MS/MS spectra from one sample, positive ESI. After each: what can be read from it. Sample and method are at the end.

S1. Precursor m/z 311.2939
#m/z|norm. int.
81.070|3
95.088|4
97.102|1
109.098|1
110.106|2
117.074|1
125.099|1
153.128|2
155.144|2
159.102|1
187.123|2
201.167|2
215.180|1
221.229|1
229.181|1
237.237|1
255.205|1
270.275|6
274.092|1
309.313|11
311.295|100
The ion is C20H39O2+. A better scan would help confirm this. It comes off at 486 s.

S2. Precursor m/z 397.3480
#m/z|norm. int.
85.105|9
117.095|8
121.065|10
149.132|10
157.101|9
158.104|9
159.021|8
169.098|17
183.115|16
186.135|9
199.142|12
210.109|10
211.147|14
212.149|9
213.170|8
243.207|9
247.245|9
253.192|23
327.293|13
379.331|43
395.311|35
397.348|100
Tentative composition C28H45O+. A better scan would help confirm this. Much of the strong signal is not assigned to this ion. It comes off at 493 s.

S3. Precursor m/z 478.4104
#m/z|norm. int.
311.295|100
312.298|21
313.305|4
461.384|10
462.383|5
The ion is C26H56NO6+. Much of the strong signal is not assigned to this ion. It comes off at 488 s.

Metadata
Sample origin: Homo sapiens
Instrument: maXis
Preparation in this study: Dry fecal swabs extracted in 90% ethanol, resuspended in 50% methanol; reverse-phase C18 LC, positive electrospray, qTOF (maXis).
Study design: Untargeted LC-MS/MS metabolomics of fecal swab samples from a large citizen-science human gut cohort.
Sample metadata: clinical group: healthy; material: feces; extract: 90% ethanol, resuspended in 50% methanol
Title: AmericanGut3K dataset
